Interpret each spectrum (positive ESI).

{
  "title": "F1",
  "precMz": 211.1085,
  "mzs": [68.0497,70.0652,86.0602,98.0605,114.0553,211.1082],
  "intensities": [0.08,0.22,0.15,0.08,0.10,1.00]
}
Tentatively Cyclic-Pro-hyp, O=C1C2CC(O)CN2C(=O)C2CCCN12 or a related isomer (C10H14N2O3, [M+H]+). Likely class: Carboxylic acids and derivatives. Confidence 0.60. Elutes at 257 s.
Chance of each structure for C10H14N2O3 [M+H]+: 0.60 Cyclic-Pro-hyp, O=C1C2CC(O)CN2C(=O)C2CCCN12; 0.40 none of these
Peaks: 68.0497 = C4H6N+; 70.0652 = C4H8N+; 86.0602 = C4H8NO+; 98.0605 = C5H8NO+; 114.0553 = C5H8NO2+; 211.1082 = precursor

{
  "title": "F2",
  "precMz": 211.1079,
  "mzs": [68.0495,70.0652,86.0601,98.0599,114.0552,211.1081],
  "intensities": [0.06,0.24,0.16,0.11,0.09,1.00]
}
Tentatively Cyclic-Pro-hyp, O=C1C2CC(O)CN2C(=O)C2CCCN12 or a related isomer (C10H14N2O3, [M+H]+). Likely class: Carboxylic acids and derivatives. Confidence 0.60. Elutes at 258 s.
Chance of each structure for C10H14N2O3 [M+H]+: 0.60 Cyclic-Pro-hyp, O=C1C2CC(O)CN2C(=O)C2CCCN12; 0.40 none of these
Peaks: 68.0495 = C4H6N+; 70.0652 = C4H8N+; 86.0601 = C4H8NO+; 98.0599 = C5H8NO+; 114.0552 = C5H8NO2+; 211.1081 = precursor

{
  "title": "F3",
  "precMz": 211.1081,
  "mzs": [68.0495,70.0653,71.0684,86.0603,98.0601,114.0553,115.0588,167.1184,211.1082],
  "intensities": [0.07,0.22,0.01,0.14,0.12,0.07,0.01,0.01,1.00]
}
Tentatively Cyclic-Pro-hyp, O=C1C2CC(O)CN2C(=O)C2CCCN12 or a related isomer (C10H14N2O3, [M+H]+). Likely class: Carboxylic acids and derivatives. Confidence 0.60. Elutes at 260 s.
Chance of each structure for C10H14N2O3 [M+H]+: 0.60 Cyclic-Pro-hyp, O=C1C2CC(O)CN2C(=O)C2CCCN12; 0.40 none of these
Peaks: 68.0495 = C4H6N+; 70.0653 = C4H8N+; 86.0603 = C4H8NO+; 98.0601 = C5H8NO+; 114.0553 = C5H8NO2+; 167.1184 = C9H15N2O+; 211.1082 = precursor

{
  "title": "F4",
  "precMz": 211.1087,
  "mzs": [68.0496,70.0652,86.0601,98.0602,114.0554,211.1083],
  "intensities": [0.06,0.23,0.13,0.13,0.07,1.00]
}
Tentatively Cyclic-Pro-hyp, O=C1C2CC(O)CN2C(=O)C2CCCN12 or a related isomer (C10H14N2O3, [M+H]+). Likely class: Carboxylic acids and derivatives. Confidence 0.60. Elutes at 261 s.
Chance of each structure for C10H14N2O3 [M+H]+: 0.60 Cyclic-Pro-hyp, O=C1C2CC(O)CN2C(=O)C2CCCN12; 0.40 none of these
Peaks: 68.0496 = C4H6N+; 70.0652 = C4H8N+; 86.0601 = C4H8NO+; 98.0602 = C5H8NO+; 114.0554 = C5H8NO2+; 211.1083 = precursor

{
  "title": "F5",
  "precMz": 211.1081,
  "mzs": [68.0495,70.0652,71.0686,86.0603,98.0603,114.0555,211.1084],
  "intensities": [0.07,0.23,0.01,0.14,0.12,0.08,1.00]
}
Tentatively Cyclic-Pro-hyp, O=C1C2CC(O)CN2C(=O)C2CCCN12 or a related isomer (C10H14N2O3, [M+H]+). Likely class: Carboxylic acids and derivatives. Confidence 0.60. Elutes at 263 s.
Chance of each structure for C10H14N2O3 [M+H]+: 0.60 Cyclic-Pro-hyp, O=C1C2CC(O)CN2C(=O)C2CCCN12; 0.40 none of these
Peaks: 68.0495 = C4H6N+; 70.0652 = C4H8N+; 86.0603 = C4H8NO+; 98.0603 = C5H8NO+; 114.0555 = C5H8NO2+; 211.1084 = precursor

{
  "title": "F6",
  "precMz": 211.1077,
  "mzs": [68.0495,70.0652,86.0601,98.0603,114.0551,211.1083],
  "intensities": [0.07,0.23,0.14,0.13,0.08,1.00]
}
Tentatively Cyclic-Pro-hyp, O=C1C2CC(O)CN2C(=O)C2CCCN12 or a related isomer (C10H14N2O3, [M+H]+). Likely class: Carboxylic acids and derivatives. Confidence 0.60. Elutes at 264 s.
Chance of each structure for C10H14N2O3 [M+H]+: 0.60 Cyclic-Pro-hyp, O=C1C2CC(O)CN2C(=O)C2CCCN12; 0.40 none of these
Peaks: 68.0495 = C4H6N+; 70.0652 = C4H8N+; 86.0601 = C4H8NO+; 98.0603 = C5H8NO+; 114.0551 = C5H8NO2+; 211.1083 = precursor

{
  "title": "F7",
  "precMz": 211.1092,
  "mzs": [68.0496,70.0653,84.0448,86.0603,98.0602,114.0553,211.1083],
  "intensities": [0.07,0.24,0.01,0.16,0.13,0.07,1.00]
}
Tentatively Cyclic-Pro-hyp, O=C1C2CC(O)CN2C(=O)C2CCCN12 or a related isomer (C10H14N2O3, [M+H]+). Likely class: Carboxylic acids and derivatives. Confidence 0.60. Elutes at 266 s.
Chance of each structure for C10H14N2O3 [M+H]+: 0.60 Cyclic-Pro-hyp, O=C1C2CC(O)CN2C(=O)C2CCCN12; 0.40 none of these
Peaks: 68.0496 = C4H6N+; 70.0653 = C4H8N+; 84.0448 = C4H6NO+; 86.0603 = C4H8NO+; 98.0602 = C5H8NO+; 114.0553 = C5H8NO2+; 211.1083 = precursor

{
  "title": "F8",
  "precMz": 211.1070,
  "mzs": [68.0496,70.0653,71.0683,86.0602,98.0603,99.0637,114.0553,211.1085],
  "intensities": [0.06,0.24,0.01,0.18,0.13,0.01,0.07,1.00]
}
Tentatively Cyclic-Pro-hyp, O=C1C2CC(O)CN2C(=O)C2CCCN12 or a related isomer (C10H14N2O3, [M+H]+). Confidence 0.60. Elutes at 268 s.
Chance of each structure for C10H14N2O3 [M+H]+: 0.60 Cyclic-Pro-hyp, O=C1C2CC(O)CN2C(=O)C2CCCN12; 0.40 none of these
Peaks: 68.0496 = C4H6N+; 70.0653 = C4H8N+; 86.0602 = C4H8NO+; 98.0603 = C5H8NO+; 114.0553 = C5H8NO2+; 211.1085 = precursor

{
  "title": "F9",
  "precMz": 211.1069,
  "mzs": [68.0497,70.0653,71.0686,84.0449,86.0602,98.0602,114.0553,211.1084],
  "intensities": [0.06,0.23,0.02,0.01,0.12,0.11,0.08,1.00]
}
Tentatively Cyclic-Pro-hyp, O=C1C2CC(O)CN2C(=O)C2CCCN12 or a related isomer (C10H14N2O3, [M+H]+). Likely class: Carboxylic acids and derivatives. Confidence 0.60. Elutes at 269 s.
Chance of each structure for C10H14N2O3 [M+H]+: 0.60 Cyclic-Pro-hyp, O=C1C2CC(O)CN2C(=O)C2CCCN12; 0.40 none of these
Peaks: 68.0497 = C4H6N+; 70.0653 = C4H8N+; 84.0449 = C4H6NO+; 86.0602 = C4H8NO+; 98.0602 = C5H8NO+; 114.0553 = C5H8NO2+; 211.1084 = precursor

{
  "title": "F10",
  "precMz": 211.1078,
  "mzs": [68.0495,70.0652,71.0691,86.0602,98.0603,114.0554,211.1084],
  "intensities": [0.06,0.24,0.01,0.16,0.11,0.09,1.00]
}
Tentatively Cyclic-Pro-hyp, O=C1C2CC(O)CN2C(=O)C2CCCN12 or a related isomer (C10H14N2O3, [M+H]+). Confidence 0.60. Elutes at 272 s.
Chance of each structure for C10H14N2O3 [M+H]+: 0.60 Cyclic-Pro-hyp, O=C1C2CC(O)CN2C(=O)C2CCCN12; 0.40 none of these
Peaks: 68.0495 = C4H6N+; 70.0652 = C4H8N+; 86.0602 = C4H8NO+; 98.0603 = C5H8NO+; 114.0554 = C5H8NO2+; 211.1084 = precursor

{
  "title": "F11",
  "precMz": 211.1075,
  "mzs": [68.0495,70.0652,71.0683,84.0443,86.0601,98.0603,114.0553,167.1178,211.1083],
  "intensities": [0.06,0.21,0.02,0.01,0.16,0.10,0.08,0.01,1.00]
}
Tentatively Cyclic-Pro-hyp, O=C1C2CC(O)CN2C(=O)C2CCCN12 or a related isomer (C10H14N2O3, [M+H]+). Confidence 0.60. Elutes at 277 s.
Chance of each structure for C10H14N2O3 [M+H]+: 0.60 Cyclic-Pro-hyp, O=C1C2CC(O)CN2C(=O)C2CCCN12; 0.40 none of these
Peaks: 68.0495 = C4H6N+; 70.0652 = C4H8N+; 84.0443 = C4H6NO+; 86.0601 = C4H8NO+; 98.0603 = C5H8NO+; 114.0553 = C5H8NO2+; 167.1178 = C9H15N2O+; 211.1083 = precursor

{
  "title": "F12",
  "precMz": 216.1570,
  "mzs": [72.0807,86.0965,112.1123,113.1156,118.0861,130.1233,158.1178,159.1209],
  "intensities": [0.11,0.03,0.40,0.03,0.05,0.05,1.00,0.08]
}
No annotation. Elutes at 292 s.

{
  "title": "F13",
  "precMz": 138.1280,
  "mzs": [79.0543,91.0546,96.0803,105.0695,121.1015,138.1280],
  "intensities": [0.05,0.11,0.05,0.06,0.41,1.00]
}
C9H16N+; most likely C9H15N as [M+H]+. No structure assigned. Confidence 0.75. Elutes at 314 s.
Chance of each structure for C9H15N [M+H]+: 0.08 (3,6-dimethylcyclohexa-1,5-dien-1-yl)methanamine, CC1=CCC(C)C=C1CN; 0.04 (4,6-dimethylcyclohexa-1,5-dien-1-yl)methanamine, CC1=CC(C)CC=C1CN; 0.03 (2,6-dimethylcyclohexa-1,5-dien-1-yl)methanamine, CC1=CCCC(C)=C1CN; 0.85 none of these
Peaks: 79.0543 = C6H7+; 96.0803 = C6H10N+; 121.1015 = C9H13+; 138.1280 = precursor

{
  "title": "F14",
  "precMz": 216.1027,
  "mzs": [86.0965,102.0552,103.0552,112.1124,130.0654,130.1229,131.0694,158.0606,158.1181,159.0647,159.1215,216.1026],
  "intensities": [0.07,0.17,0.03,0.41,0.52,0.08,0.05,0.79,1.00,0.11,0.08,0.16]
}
Tentative composition C13H14NO2+. Elutes at 353 s.

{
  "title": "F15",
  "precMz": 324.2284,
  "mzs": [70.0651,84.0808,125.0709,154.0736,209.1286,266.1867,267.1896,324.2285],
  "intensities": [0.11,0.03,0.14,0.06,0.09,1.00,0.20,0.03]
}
Tentative composition C17H30N3O3+. Confidence 0.75. Elutes at 359 s.
Peaks: 70.0651 = C4H8N+; 125.0709 = C6H9N2O+; 209.1286 = C11H17N2O2+; 266.1867 = C14H24N3O2+; 324.2285 = precursor

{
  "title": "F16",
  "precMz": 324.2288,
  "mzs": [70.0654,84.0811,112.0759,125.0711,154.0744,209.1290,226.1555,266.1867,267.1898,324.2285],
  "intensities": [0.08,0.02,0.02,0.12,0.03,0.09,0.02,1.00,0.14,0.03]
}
Tentative composition C17H30N3O3+. Confidence 0.75. Elutes at 360 s.
Peaks: 70.0654 = C4H8N+; 125.0711 = C6H9N2O+; 209.1290 = C11H17N2O2+; 266.1867 = C14H24N3O2+; 324.2285 = precursor

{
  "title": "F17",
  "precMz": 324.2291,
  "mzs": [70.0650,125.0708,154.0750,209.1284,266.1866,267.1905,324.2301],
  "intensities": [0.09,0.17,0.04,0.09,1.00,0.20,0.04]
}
Tentative composition C17H30N3O3+. Confidence 0.75. Elutes at 363 s.
Peaks: 70.0650 = C4H8N+; 125.0708 = C6H9N2O+; 209.1284 = C11H17N2O2+; 266.1866 = C14H24N3O2+; 324.2301 = precursor

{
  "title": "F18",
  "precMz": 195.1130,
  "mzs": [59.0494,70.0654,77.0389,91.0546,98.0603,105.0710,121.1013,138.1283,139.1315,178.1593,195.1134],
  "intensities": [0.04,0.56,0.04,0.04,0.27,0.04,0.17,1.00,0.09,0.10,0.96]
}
C10H15N2O2+; most likely C10H14N2O2 as [M+H]+. No structure assigned. Elutes at 370 s.

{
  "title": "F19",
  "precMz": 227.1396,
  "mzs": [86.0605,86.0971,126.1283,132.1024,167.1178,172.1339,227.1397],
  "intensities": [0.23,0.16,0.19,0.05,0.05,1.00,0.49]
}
Tentatively cyclo(L-Leu-L-4-Hyp), CC(C)CC1NC(=O)C2CC(O)CN2C1=O or a related isomer (C11H18N2O3, [M+H]+). Confidence 0.57. Elutes at 389 s.
Chance of each structure for C11H18N2O3 [M+H]+: 0.19 cyclo(L-Leu-L-4-Hyp), CC(C)CC1NC(=O)C2CC(O)CN2C1=O; 0.10 CC(C)CC1NC(=O)C2C(O)CCN2C1=O; 0.04 CC(C)CC1N=C(O)C2CCC(O)N2C1=O; 0.03 CCC(C)C1NC(=O)C2CCC(O)N2C1=O; 0.64 none of these
Peaks: 86.0605 = C4H8NO+; 86.0971 = C5H12N+; 126.1283 = C8H16N+; 132.1024 = C6H14NO2+; 167.1178 = C9H15N2O+; 172.1339 = C9H18NO2+; 227.1397 = precursor

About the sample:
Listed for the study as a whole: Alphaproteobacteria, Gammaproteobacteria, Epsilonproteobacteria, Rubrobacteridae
Mass spectrometer: maXis
Material: bacterial cells
Extract: acetone extract of biomass
Method: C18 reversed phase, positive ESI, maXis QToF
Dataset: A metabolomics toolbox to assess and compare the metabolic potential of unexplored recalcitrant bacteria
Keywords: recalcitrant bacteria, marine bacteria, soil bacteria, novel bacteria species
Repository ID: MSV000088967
